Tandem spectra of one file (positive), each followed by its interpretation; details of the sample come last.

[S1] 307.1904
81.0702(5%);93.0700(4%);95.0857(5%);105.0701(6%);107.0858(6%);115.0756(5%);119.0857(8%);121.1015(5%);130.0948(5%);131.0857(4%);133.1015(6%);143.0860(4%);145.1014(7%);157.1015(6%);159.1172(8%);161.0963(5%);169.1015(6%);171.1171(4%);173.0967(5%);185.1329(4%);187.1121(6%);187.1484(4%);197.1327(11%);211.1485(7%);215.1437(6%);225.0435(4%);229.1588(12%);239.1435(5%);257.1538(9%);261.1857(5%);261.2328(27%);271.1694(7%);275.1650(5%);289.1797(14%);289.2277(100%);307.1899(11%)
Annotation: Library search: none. No confident formula. By mass alone: 159.1172 C12H15+, 157.1015 C12H13+, 145.1014 C11H13+, 133.1015 C10H13+, 119.0857 C9H11+, 115.0756 C6H11O2+, 107.0858 C8H11+, 105.0701 C8H9+, 81.0702 C6H9+. tR 537 s.

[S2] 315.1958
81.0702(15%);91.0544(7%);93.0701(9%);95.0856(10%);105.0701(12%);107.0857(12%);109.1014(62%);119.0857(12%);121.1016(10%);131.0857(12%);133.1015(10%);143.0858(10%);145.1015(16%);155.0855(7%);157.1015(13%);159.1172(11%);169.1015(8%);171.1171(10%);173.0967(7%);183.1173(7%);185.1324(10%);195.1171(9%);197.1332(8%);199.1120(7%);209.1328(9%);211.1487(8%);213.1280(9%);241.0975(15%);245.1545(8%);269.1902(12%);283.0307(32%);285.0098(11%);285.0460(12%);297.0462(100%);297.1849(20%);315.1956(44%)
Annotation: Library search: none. No confident formula. By mass alone: 171.1171 C13H15+, 169.1015 C13H13+, 159.1172 C12H15+, 157.1015 C12H13+, 155.0855 C12H11+, 145.1015 C11H13+, 143.0858 C11H11+, 133.1015 C10H13+, 131.0857 C10H11+, 121.1016 C9H13+, 119.0857 C9H11+, 109.1014 C8H13+, 107.0857 C8H11+, 105.0701 C8H9+, 95.0856 C7H11+, 93.0701 C7H9+, 91.0544 C7H7+, 81.0702 C6H9+. tR 538 s.

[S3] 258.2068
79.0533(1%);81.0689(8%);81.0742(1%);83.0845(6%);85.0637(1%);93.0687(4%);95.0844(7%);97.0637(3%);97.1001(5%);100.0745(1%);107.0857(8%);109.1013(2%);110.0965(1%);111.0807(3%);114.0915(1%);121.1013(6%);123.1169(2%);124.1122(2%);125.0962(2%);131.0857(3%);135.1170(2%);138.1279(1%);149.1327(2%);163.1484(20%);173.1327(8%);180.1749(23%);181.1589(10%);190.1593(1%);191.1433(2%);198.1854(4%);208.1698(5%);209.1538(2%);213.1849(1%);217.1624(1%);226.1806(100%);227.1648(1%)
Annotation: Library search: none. No confident formula. tR 549 s.

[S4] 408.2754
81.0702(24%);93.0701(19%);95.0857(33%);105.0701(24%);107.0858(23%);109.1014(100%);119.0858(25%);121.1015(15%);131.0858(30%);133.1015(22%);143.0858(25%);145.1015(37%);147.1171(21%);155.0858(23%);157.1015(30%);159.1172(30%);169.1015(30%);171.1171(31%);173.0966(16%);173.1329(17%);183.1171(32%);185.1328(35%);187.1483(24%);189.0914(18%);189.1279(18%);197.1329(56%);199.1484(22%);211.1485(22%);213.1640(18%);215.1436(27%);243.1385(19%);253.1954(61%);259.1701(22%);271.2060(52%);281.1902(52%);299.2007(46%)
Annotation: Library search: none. No confident formula. By mass alone: 173.1329 C13H17+, 171.1171 C13H15+, 169.1015 C13H13+, 159.1172 C12H15+, 157.1015 C12H13+, 155.0858 C12H11+, 147.1171 C11H15+, 145.1015 C11H13+, 143.0858 C11H11+, 133.1015 C10H13+, 131.0858 C10H11+, 121.1015 C9H13+, 119.0858 C9H11+, 109.1014 C8H13+, 107.0858 C8H11+, 105.0701 C8H9+, 95.0857 C7H11+, 93.0701 C7H9+, 81.0702 C6H9+. tR 557 s.

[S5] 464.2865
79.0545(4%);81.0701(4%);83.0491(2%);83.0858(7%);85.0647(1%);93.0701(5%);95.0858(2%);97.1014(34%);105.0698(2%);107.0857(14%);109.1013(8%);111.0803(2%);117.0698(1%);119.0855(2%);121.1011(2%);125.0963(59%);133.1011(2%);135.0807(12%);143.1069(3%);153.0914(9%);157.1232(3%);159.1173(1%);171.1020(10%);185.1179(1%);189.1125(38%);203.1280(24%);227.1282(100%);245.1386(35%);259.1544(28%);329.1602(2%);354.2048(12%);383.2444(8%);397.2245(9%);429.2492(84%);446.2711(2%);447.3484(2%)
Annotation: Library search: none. No confident formula. By mass alone: 171.1020 C9H15O3+, 153.0914 C9H13O2+, 135.0807 C9H11O+, 125.0963 C8H13O+, 109.1013 C8H13+, 107.0857 C8H11+, 97.1014 C7H13+, 93.0701 C7H9+, 83.0858 C6H11+. tR 560 s.

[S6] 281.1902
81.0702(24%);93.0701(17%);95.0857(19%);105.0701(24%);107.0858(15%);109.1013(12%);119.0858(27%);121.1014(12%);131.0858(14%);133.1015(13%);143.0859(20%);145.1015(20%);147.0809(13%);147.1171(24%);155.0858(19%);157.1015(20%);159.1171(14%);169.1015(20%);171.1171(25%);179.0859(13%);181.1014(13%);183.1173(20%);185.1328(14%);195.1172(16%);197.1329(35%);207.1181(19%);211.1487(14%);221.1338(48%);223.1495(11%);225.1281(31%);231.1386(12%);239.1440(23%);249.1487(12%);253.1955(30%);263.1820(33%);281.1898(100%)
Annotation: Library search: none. No confident formula. By mass alone: 171.1171 C13H15+, 169.1015 C13H13+, 159.1171 C12H15+, 157.1015 C12H13+, 155.0858 C12H11+, 147.1171 C11H15+, 145.1015 C11H13+, 143.0859 C11H11+, 133.1015 C10H13+, 131.0858 C10H11+, 121.1014 C9H13+, 119.0858 C9H11+, 109.1013 C8H13+, 107.0858 C8H11+, 105.0701 C8H9+, 95.0857 C7H11+, 93.0701 C7H9+, 81.0702 C6H9+. tR 565 s.

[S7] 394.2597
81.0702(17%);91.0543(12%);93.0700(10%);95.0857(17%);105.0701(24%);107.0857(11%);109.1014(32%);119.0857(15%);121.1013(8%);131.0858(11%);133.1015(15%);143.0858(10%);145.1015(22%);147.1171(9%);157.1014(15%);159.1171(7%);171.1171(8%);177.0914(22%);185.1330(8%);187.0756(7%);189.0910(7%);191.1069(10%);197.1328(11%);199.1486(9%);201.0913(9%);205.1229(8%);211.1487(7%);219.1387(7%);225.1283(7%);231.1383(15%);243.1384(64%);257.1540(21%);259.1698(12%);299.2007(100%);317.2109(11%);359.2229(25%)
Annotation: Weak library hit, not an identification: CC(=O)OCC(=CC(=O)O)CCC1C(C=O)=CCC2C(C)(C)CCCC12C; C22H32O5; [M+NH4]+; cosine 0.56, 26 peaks. No confident formula. By mass alone: 171.1171 C13H15+, 159.1171 C12H15+, 157.1014 C12H13+, 147.1171 C11H15+, 145.1015 C11H13+, 143.0858 C11H11+, 133.1015 C10H13+, 131.0858 C10H11+, 121.1013 C9H13+, 119.0857 C9H11+, 109.1014 C8H13+, 107.0857 C8H11+, 105.0701 C8H9+, 95.0857 C7H11+, 93.0700 C7H9+, 91.0543 C7H7+, 81.0702 C6H9+. tR 568 s.

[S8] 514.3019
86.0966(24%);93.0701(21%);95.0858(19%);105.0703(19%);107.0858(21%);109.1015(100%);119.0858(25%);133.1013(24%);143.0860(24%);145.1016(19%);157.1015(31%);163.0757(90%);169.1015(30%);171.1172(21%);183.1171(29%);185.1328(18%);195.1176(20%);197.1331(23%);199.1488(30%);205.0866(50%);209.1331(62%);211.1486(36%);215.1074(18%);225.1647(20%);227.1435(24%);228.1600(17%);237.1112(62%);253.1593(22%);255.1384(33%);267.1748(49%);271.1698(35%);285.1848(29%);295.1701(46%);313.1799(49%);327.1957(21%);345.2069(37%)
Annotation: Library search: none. No confident formula. By mass alone: 171.1172 C13H15+, 169.1015 C13H13+, 157.1015 C12H13+, 145.1016 C11H13+, 143.0860 C11H11+, 133.1013 C10H13+, 119.0858 C9H11+, 109.1015 C8H13+, 107.0858 C8H11+, 105.0703 C8H9+, 95.0858 C7H11+, 93.0701 C7H9+, 86.0966 C5H12N+. tR 578 s.

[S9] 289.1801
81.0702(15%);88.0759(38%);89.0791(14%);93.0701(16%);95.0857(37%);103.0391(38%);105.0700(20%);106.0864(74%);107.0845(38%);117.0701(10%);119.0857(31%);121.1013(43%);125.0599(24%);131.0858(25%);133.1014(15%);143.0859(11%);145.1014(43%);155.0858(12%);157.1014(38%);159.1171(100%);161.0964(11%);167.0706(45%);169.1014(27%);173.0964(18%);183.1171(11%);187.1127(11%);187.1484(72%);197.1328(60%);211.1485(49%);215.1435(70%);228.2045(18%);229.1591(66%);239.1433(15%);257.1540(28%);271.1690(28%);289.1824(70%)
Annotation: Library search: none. No confident formula. By mass alone: 169.1014 C13H13+, 167.0706 C9H11O3+, 159.1171 C12H15+, 157.1014 C12H13+, 155.0858 C12H11+, 145.1014 C11H13+, 143.0859 C11H11+, 133.1014 C10H13+, 131.0858 C10H11+, 125.0599 C7H9O2+, 121.1013 C9H13+, 119.0857 C9H11+, 117.0701 C9H9+, 105.0700 C8H9+, 103.0391 C4H7O3+, 95.0857 C7H11+, 93.0701 C7H9+, 88.0759 C4H10NO+, 81.0702 C6H9+. tR 580 s.

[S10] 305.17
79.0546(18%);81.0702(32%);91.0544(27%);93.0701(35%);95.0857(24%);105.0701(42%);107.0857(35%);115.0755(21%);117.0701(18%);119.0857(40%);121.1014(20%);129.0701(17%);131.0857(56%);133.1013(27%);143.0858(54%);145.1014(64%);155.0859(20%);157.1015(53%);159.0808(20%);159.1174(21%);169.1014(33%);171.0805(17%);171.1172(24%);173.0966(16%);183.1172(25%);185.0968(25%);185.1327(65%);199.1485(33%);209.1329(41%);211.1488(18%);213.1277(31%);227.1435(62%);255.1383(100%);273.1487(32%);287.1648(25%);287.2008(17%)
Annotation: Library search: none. No confident formula. By mass alone: 171.1172 C13H15+, 169.1014 C13H13+, 159.1174 C12H15+, 157.1015 C12H13+, 155.0859 C12H11+, 145.1014 C11H13+, 143.0858 C11H11+, 133.1013 C10H13+, 131.0857 C10H11+, 129.0701 C10H9+, 121.1014 C9H13+, 119.0857 C9H11+, 117.0701 C9H9+, 115.0755 C6H11O2+, 107.0857 C8H11+, 105.0701 C8H9+, 95.0857 C7H11+, 93.0701 C7H9+, 91.0544 C7H7+, 81.0702 C6H9+, 79.0546 C6H7+. tR 593 s.

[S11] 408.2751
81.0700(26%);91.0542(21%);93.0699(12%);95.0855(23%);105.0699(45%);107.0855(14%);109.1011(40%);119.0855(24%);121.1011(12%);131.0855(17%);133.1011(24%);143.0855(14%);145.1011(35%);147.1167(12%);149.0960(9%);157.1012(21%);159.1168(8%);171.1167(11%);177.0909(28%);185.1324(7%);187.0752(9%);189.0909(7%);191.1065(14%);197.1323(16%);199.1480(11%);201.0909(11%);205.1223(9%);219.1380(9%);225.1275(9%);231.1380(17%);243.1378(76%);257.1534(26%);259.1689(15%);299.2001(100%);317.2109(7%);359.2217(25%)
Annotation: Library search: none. No confident formula. By mass alone: 171.1167 C13H15+, 159.1168 C12H15+, 157.1012 C12H13+, 149.0960 C10H13O+, 147.1167 C11H15+, 145.1011 C11H13+, 143.0855 C11H11+, 133.1011 C10H13+, 131.0855 C10H11+, 121.1011 C9H13+, 119.0855 C9H11+, 109.1011 C8H13+, 107.0855 C8H11+, 105.0699 C8H9+, 95.0855 C7H11+, 93.0699 C7H9+, 91.0542 C7H7+, 81.0700 C6H9+. tR 612 s.

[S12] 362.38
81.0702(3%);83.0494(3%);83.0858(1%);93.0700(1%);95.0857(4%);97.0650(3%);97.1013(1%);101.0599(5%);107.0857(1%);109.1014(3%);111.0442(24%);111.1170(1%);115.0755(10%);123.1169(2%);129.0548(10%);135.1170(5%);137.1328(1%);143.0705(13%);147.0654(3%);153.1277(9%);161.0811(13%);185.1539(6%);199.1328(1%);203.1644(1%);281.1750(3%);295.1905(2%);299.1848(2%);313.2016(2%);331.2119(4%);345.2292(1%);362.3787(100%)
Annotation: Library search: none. No confident formula. By mass alone: 161.0811 C7H13O4+, 153.1277 C10H17O+, 147.0654 C6H11O4+, 143.0705 C7H11O3+, 135.1170 C10H15+, 129.0548 C6H9O3+, 123.1169 C9H15+, 115.0755 C6H11O2+, 111.0442 C6H7O2+, 109.1014 C8H13+, 107.0857 C8H11+, 101.0599 C5H9O2+, 97.0650 C6H9O+, 95.0857 C7H11+, 83.0858 C6H11+, 83.0494 C5H7O+, 81.0702 C6H9+. tR 625 s.

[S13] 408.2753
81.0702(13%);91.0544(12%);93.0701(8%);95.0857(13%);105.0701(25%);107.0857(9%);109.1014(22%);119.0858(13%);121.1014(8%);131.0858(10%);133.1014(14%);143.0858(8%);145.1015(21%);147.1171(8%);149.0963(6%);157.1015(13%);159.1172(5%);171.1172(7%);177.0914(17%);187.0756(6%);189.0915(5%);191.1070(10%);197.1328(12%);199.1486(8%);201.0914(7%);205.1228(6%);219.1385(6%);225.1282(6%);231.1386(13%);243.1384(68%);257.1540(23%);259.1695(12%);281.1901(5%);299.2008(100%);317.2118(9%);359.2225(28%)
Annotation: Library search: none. No confident formula. By mass alone: 171.1172 C13H15+, 159.1172 C12H15+, 157.1015 C12H13+, 149.0963 C10H13O+, 147.1171 C11H15+, 145.1015 C11H13+, 143.0858 C11H11+, 133.1014 C10H13+, 131.0858 C10H11+, 121.1014 C9H13+, 119.0858 C9H11+, 109.1014 C8H13+, 107.0857 C8H11+, 105.0701 C8H9+, 95.0857 C7H11+, 93.0701 C7H9+, 91.0544 C7H7+, 81.0702 C6H9+. tR 626 s.

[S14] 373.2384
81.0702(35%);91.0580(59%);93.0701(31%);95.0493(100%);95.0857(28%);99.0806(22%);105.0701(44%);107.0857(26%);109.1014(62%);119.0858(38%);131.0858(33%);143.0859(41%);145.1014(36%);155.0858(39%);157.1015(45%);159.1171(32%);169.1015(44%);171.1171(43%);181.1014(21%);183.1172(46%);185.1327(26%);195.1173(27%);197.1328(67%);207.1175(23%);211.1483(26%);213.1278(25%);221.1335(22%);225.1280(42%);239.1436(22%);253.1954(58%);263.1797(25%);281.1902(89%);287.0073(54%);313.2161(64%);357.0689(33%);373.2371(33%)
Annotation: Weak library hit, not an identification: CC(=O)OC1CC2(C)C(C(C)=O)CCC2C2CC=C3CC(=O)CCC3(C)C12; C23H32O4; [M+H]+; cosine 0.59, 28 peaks. No confident formula. By mass alone: 171.1171 C13H15+, 169.1015 C13H13+, 159.1171 C12H15+, 157.1015 C12H13+, 155.0858 C12H11+, 145.1014 C11H13+, 143.0859 C11H11+, 131.0858 C10H11+, 119.0858 C9H11+, 109.1014 C8H13+, 107.0857 C8H11+, 105.0701 C8H9+, 99.0806 C6H11O+, 95.0857 C7H11+, 95.0493 C6H7O+, 93.0701 C7H9+, 81.0702 C6H9+. tR 629 s.

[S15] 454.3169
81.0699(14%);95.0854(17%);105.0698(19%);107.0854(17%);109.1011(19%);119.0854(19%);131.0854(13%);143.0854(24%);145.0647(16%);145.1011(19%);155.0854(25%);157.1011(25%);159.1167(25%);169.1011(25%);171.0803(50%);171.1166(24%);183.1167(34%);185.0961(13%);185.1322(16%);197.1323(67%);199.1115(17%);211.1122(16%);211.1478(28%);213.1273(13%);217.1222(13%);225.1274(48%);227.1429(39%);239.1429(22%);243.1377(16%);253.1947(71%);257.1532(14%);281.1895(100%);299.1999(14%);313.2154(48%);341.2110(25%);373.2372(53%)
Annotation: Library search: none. No confident formula. By mass alone: 171.1166 C13H15+, 169.1011 C13H13+, 159.1167 C12H15+, 157.1011 C12H13+, 155.0854 C12H11+, 145.1011 C11H13+, 143.0854 C11H11+, 131.0854 C10H11+, 119.0854 C9H11+, 109.1011 C8H13+, 107.0854 C8H11+, 105.0698 C8H9+, 95.0854 C7H11+, 81.0699 C6H9+. tR 637 s.

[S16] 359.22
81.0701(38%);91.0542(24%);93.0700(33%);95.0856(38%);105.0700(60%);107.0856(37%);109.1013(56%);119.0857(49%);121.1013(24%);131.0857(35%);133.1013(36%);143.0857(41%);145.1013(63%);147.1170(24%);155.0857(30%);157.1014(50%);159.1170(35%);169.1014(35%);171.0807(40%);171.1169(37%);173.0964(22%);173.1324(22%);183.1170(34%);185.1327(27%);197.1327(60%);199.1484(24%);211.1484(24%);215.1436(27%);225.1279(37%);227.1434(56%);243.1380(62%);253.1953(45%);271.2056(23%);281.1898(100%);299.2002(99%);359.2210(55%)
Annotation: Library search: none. No confident formula. By mass alone: 173.1324 C13H17+, 171.1169 C13H15+, 169.1014 C13H13+, 159.1170 C12H15+, 157.1014 C12H13+, 155.0857 C12H11+, 147.1170 C11H15+, 145.1013 C11H13+, 143.0857 C11H11+, 133.1013 C10H13+, 131.0857 C10H11+, 121.1013 C9H13+, 119.0857 C9H11+, 109.1013 C8H13+, 107.0856 C8H11+, 105.0700 C8H9+, 95.0856 C7H11+, 93.0700 C7H9+, 91.0542 C7H7+, 81.0701 C6H9+. tR 637 s.

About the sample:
Source given for the study: environmental samples
Acquired on: Q Exactive
Extract: solid-phase extraction (PPL)
Material: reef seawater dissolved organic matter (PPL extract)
Setting: coral reef, Moorea
Study: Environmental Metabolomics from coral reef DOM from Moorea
